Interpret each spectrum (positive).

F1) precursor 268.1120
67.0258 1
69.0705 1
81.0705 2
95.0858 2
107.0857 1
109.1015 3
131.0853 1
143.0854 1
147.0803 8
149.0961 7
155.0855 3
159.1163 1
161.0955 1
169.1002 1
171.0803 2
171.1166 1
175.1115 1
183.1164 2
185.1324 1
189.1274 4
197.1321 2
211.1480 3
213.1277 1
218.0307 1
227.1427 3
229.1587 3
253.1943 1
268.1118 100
Low-mass fragments fit 149.0961 C10H13O+, 147.0803 C10H11O+, 143.0854 C11H11+, 131.0853 C10H11+, 109.1015 C8H13+, 107.0857 C8H11+, 95.0858 C7H11+. No formula scored well. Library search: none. tR 10.0 min.

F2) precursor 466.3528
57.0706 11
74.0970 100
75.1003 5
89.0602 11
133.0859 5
Tentative composition C27H48NO5+. This scan alone may not settle the call. tR 10.0 min.
Peak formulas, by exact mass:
  57.0706 C4H9+
  74.0970 C4H12N+

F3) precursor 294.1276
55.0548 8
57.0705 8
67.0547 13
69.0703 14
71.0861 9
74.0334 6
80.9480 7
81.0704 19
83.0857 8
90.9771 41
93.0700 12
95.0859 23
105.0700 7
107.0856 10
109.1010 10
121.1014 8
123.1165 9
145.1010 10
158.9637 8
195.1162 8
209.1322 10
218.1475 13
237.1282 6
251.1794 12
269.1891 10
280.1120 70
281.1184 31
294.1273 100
Low-mass fragments fit 145.1010 C11H13+, 109.1010 C8H13+, 107.0856 C8H11+, 105.0700 C8H9+, 95.0859 C7H11+, 93.0700 C7H9+, 83.0857 C6H11+, 81.0704 C6H9+, 71.0861 C5H11+, 69.0703 C5H9+, 67.0547 C5H7+, 55.0548 C4H7+. No formula scored well. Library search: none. tR 10.0 min.

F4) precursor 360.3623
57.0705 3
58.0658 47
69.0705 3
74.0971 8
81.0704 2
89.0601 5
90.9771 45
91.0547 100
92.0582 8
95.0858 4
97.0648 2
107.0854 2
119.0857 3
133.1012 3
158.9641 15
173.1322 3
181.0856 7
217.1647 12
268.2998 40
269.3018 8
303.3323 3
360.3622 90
Likely Cetalkonium, CCCCCCCCCCCCCCCC[N+](C)(C)Cc1ccccc1 or a close isomer (C25H46N, [M]+). Class: Benzene and substituted derivatives. tR 10.1 min.
Peak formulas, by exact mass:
  58.0658 C3H8N+
  74.0971 C4H12N+
  91.0547 C7H7+
  268.2998 C18H38N+ loss of C7H8
  360.3622 C25H46N+ (precursor)
Ranked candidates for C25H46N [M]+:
  0.90 Cetalkonium, CCCCCCCCCCCCCCCC[N+](C)(C)Cc1ccccc1
  0.10 not listed

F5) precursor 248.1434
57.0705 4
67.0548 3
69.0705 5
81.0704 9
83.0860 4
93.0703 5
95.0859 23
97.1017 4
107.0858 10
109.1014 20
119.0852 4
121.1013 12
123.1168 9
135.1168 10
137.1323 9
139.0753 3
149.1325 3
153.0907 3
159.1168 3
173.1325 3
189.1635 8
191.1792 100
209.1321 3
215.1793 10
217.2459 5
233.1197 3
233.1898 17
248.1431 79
Low-mass fragments fit 123.1168 C9H15+, 109.1014 C8H13+, 95.0859 C7H11+, 81.0704 C6H9+. No formula scored well. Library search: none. tR 10.1 min.

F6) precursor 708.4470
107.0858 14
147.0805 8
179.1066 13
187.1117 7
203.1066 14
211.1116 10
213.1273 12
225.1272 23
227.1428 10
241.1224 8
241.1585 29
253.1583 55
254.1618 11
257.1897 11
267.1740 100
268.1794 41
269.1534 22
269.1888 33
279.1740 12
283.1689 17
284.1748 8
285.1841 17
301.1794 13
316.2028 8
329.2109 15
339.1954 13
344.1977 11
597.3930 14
Low-mass fragments fit 107.0858 C8H11+. No formula scored well. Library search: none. tR 10.1 min.

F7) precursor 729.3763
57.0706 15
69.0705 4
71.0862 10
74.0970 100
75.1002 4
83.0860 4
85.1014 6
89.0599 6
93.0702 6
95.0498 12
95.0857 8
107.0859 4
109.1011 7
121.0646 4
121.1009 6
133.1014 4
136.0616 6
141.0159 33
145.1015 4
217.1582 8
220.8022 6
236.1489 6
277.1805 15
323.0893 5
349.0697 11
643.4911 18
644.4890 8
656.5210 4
Low-mass fragments fit 136.0616 C5H6N5+, 109.1011 C8H13+, 95.0857 C7H11+, 93.0702 C7H9+, 89.0599 C4H9O2+, 85.1014 C6H13+. No formula scored well. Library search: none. tR 10.2 min.

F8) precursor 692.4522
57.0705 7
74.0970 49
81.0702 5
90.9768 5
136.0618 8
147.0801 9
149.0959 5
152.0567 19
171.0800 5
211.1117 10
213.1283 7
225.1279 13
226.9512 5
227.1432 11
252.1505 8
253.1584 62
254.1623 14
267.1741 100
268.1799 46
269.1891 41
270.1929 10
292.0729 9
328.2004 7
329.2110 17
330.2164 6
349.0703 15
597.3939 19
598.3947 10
Low-mass fragments fit 149.0959 C10H13O+, 136.0618 C5H6N5+. No formula scored well. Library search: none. tR 10.2 min.

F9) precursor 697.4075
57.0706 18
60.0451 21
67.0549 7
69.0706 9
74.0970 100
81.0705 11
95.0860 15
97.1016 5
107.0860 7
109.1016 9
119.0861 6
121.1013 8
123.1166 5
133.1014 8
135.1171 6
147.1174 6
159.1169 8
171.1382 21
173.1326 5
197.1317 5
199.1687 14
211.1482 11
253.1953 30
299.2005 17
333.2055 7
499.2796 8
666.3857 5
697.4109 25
Low-mass fragments fit 173.1326 C13H17+, 171.1382 C10H19O2+, 159.1169 C12H15+, 147.1174 C11H15+, 135.1171 C10H15+, 123.1166 C9H15+, 119.0861 C9H11+, 109.1016 C8H13+, 107.0860 C8H11+, 97.1016 C7H13+, 95.0860 C7H11+. No formula scored well. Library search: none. tR 10.2 min.

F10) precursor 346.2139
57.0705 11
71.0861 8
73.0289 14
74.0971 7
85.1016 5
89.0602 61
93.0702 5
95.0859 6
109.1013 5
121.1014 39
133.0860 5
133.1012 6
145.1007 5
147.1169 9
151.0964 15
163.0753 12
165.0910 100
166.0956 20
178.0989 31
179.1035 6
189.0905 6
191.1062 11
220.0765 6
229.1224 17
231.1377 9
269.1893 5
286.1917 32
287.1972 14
Low-mass fragments fit 147.1169 C11H15+, 95.0859 C7H11+, 89.0602 C4H9O2+, 73.0289 C3H5O2+. Often a marker: 89.0602 (polyethylene glycol unit); isomers are possible. Candidate ion formulas, none certain: C17H33NO4P+ (score 0.12, explains 63%). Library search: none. tR 10.2 min.

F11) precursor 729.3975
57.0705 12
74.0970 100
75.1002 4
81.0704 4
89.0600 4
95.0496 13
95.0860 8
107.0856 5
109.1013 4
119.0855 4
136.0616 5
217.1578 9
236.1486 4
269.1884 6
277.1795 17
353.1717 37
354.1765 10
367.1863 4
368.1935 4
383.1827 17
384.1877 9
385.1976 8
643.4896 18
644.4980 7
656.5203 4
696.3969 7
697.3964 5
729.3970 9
Low-mass fragments fit 95.0860 C7H11+, 95.0496 C6H7O+. No formula scored well. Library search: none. tR 10.2 min.

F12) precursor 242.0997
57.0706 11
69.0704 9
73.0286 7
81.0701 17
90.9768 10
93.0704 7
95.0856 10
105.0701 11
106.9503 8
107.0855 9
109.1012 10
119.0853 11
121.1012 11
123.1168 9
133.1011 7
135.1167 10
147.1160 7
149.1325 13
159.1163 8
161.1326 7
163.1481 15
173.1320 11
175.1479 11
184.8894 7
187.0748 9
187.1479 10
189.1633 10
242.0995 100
Low-mass fragments fit 105.0701 C8H9+, 81.0701 C6H9+, 73.0286 C3H5O2+, 69.0704 C5H9+. No formula scored well. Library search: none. tR 10.2 min.

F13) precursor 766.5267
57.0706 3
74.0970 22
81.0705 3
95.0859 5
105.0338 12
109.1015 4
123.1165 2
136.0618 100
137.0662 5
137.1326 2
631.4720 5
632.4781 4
Low-mass fragments fit 136.0618 C5H6N5+, 95.0859 C7H11+. Often a marker: 136.0618 (protonated adenine); isomers are possible. No formula scored well. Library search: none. tR 10.3 min.

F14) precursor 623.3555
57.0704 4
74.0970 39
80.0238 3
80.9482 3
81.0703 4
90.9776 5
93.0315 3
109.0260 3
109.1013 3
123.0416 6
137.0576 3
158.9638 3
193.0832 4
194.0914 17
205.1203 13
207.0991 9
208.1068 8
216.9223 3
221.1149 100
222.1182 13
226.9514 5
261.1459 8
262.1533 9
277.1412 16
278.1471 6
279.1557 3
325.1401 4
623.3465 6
Likely formula C35H52O8 ([M+Na]+, ion C35H52NaO8+). tR 10.3 min.
Peak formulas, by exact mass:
  57.0704 C4H9+
  123.0416 C5H8NaO2+
  193.0832 C9H14NaO3+
  205.1203 C11H18NaO2+
  207.0991 C10H16NaO3+
  221.1149 C11H18NaO3+
  261.1459 C14H22NaO3+
  277.1412 C14H22NaO4+

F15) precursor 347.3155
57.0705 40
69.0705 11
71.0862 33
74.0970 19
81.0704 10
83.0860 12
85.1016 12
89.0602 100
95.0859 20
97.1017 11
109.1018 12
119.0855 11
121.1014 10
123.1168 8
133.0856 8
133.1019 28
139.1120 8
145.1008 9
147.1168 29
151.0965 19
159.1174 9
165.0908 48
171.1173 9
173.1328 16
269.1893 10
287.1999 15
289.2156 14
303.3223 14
Likely formula C20H42O4 ([M+H]+, ion C20H43O4+). Class: Organooxygen compounds. tR 10.3 min.
Peak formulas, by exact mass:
  57.0705 C4H9+
  69.0705 C5H9+
  71.0862 C5H11+
  81.0704 C6H9+
  83.0860 C6H11+
  85.1016 C6H13+
  95.0859 C7H11+
  97.1017 C7H13+
  109.1018 C8H13+
  119.0855 C9H11+
  123.1168 C9H15+
  139.1120 C9H15O+
  147.1168 C11H15+
  151.0965 C6H15O4+
Ranked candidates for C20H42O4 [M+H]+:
  0.38 2-[2-(2-tetradecoxyethoxy)ethoxy]ethanol, CCCCCCCCCCCCCCOCCOCCOCCO
  0.05 1-[2-(2-hydroxyethoxy)ethoxy]hexadecan-2-ol, CCCCCCCCCCCCCCC(O)COCCOCCO
  0.57 not listed

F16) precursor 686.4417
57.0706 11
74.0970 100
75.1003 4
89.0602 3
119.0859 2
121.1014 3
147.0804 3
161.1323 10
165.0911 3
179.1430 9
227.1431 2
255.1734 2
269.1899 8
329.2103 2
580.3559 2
Low-mass fragments fit 161.1323 C12H17+, 74.0970 C4H12N+. No formula scored well. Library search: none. tR 10.3 min.

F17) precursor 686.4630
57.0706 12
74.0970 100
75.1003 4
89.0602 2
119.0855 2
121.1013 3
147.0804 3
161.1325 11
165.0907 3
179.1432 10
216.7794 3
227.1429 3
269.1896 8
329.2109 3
Tentative composition C40H64NO8+. Another ion of the same compound would help confirm this. tR 10.3 min.
Peak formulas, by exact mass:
  57.0706 C4H9+
  74.0970 C4H12N+
  161.1325 C12H17+
  179.1432 C12H19O+
  269.1896 C19H25O+

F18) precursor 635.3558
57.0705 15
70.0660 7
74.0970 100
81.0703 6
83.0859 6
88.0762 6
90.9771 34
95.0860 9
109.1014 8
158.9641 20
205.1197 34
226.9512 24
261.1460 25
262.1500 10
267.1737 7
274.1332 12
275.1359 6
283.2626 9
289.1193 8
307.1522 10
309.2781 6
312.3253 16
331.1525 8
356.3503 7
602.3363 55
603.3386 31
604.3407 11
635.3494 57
Low-mass fragments fit 109.1014 C8H13+, 95.0860 C7H11+, 88.0762 C4H10NO+, 83.0859 C6H11+, 81.0703 C6H9+. No formula scored well. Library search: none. tR 10.3 min.

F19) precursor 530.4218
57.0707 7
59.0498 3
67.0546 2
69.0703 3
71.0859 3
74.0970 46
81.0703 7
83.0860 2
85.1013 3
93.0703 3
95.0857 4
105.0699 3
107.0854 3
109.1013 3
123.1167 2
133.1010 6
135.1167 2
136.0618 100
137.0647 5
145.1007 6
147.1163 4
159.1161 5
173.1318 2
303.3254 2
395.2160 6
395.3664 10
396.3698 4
Low-mass fragments fit 136.0618 C5H6N5+, 81.0703 C6H9+. Often a marker: 136.0618 (protonated adenine); isomers are possible. No formula scored well. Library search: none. tR 10.3 min.

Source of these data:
Source given for the study: environmental samples
Instrument: Q Exactive HF
Preparation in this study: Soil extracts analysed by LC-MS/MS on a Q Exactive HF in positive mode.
Method: positive mode LC-MS/MS, Q Exactive HF
Material: forest soil
Setting: forest
Project: Tuebingen Forest Soil Meta-Metabolome
